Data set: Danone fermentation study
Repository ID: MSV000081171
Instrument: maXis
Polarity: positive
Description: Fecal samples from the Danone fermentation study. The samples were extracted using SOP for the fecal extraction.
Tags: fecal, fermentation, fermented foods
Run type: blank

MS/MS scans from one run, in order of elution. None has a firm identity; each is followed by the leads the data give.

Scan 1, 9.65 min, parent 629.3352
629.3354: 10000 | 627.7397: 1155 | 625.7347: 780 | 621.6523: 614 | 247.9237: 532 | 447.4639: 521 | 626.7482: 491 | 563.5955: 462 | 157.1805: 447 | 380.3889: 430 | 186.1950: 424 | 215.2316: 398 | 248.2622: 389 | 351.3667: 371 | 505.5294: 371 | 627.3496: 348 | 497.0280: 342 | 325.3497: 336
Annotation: No annotation.

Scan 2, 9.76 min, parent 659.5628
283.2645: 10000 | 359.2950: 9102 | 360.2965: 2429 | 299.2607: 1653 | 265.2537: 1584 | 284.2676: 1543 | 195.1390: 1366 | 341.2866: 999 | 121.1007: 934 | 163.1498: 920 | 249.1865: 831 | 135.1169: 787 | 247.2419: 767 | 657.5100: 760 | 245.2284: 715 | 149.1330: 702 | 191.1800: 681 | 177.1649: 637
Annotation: Likely formula C42H74O5 ([M+H]+, ion C42H75O5+). Likely class: Steroids and steroid derivatives.

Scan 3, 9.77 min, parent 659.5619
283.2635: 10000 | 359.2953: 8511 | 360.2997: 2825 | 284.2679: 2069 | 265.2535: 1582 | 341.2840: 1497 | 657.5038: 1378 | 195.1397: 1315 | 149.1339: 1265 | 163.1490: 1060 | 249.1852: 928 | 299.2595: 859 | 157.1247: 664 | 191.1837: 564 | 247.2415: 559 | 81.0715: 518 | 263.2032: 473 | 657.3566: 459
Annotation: Likely formula C42H74O5 ([M+H]+, ion C42H75O5+). Likely class: Steroids and steroid derivatives.

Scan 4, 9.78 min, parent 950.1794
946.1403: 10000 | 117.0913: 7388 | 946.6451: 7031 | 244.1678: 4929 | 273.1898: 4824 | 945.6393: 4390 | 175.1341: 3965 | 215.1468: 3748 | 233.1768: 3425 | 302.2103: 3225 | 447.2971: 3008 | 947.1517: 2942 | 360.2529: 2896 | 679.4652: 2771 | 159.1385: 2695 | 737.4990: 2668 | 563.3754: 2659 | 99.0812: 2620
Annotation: Unknown.

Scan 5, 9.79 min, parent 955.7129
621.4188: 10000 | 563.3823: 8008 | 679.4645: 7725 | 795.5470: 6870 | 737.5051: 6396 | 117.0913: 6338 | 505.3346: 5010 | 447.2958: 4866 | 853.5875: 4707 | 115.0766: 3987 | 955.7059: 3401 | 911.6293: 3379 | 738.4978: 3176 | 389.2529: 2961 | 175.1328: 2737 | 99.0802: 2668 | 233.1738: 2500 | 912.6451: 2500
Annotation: By mass alone: 115.0766 C6H11O2+.

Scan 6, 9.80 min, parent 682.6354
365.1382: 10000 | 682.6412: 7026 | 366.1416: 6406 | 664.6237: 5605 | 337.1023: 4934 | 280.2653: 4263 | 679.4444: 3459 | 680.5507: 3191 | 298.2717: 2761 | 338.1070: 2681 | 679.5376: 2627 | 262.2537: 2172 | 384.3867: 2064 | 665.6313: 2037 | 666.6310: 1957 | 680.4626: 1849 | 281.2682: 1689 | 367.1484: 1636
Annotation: Neutral losses: H2O to 664.6237. The ion is C42H84NO5+.

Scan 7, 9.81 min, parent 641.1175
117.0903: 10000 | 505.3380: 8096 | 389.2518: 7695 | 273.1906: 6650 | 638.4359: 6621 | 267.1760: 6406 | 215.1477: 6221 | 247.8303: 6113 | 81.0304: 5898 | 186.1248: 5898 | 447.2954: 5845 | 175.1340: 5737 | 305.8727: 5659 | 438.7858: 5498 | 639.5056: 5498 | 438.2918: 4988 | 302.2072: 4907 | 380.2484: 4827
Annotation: Ion formula probably C30H25O16+. A better scan would help confirm this. Much of the strong signal is not assigned to this ion.

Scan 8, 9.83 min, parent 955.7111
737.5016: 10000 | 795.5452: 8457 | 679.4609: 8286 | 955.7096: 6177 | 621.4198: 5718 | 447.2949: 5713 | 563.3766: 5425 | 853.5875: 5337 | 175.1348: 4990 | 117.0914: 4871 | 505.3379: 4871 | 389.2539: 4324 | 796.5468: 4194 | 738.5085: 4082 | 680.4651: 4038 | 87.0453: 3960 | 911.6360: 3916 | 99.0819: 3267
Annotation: By mass alone: 99.0819 C6H11O+, 87.0453 C4H7O2+.

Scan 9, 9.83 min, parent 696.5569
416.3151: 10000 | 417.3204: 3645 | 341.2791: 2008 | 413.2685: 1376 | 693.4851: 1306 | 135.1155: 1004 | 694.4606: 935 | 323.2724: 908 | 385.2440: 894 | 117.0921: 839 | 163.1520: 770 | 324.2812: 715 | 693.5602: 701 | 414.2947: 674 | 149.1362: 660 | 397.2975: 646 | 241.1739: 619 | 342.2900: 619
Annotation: Likely formula C44H73NO5 ([M+H]+, ion C44H74NO5+).
Ranked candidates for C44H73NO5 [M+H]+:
  CCCCCC=CCC=CCCCCCCCC(=O)OC1CCC2(C)C(CCC3C2CCC2(C)C(C(C)CCC(=O)NCC(=O)O)CCC32)C1: 19%
  CCCCCC=CCC=CCCCCCCCC(=O)OC(COC(=O)CCCCCCCC=CCCCCCCCCO)Nc1ccccc1 (in silico): 4%
  CCCCCC=CCC=CCCCCCCCC(=O)OC(COC(=O)CCCCCCCC=CCCCCCCCC)Nc1cccc(O)c1 (in silico): 3%
  none of these: 74%

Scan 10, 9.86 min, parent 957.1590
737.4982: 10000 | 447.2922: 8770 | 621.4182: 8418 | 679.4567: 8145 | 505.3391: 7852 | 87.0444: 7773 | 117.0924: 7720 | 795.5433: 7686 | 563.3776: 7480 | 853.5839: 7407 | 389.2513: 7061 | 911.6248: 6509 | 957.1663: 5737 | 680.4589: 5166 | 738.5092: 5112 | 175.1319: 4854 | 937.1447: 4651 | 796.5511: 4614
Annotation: By mass alone: 117.0924 C6H13O2+, 87.0444 C4H7O2+.

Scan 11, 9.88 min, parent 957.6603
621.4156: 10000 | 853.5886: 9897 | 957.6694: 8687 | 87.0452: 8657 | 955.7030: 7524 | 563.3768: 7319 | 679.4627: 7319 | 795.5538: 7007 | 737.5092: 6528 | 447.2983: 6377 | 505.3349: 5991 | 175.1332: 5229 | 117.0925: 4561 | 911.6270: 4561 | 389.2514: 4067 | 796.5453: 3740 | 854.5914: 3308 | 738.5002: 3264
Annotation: By mass alone: 117.0925 C6H13O2+, 87.0452 C4H7O2+.

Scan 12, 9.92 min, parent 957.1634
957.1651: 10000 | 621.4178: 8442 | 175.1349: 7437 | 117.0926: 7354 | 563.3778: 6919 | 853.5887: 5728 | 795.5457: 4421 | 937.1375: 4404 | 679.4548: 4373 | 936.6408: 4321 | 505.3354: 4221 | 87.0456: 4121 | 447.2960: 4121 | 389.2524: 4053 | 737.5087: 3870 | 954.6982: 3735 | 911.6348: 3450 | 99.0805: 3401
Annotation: By mass alone: 117.0926 C6H13O2+, 87.0456 C4H7O2+.

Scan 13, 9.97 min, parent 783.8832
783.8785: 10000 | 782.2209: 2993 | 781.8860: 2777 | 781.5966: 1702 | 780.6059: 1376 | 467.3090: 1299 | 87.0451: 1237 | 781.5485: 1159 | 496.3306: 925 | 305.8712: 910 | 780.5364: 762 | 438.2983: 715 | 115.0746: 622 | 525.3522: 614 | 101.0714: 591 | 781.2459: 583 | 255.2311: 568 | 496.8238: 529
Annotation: By mass alone: 101.0714 C4H9N2O+, 87.0451 C4H7O2+.

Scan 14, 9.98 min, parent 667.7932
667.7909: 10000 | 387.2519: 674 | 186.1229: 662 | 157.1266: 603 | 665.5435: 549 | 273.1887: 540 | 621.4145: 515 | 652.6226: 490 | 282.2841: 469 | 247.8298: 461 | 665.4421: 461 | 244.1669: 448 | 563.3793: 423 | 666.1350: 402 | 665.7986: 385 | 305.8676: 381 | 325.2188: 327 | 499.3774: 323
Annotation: Reads as inorganic or metal-containing ion. A better scan would help confirm this.

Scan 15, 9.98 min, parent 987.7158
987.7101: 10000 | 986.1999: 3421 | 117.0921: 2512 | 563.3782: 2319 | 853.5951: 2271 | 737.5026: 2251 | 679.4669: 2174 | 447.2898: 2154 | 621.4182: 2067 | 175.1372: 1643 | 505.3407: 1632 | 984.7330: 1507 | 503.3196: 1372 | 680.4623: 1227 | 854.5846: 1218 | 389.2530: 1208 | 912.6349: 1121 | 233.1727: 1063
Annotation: By mass alone: 117.0921 C6H13O2+.
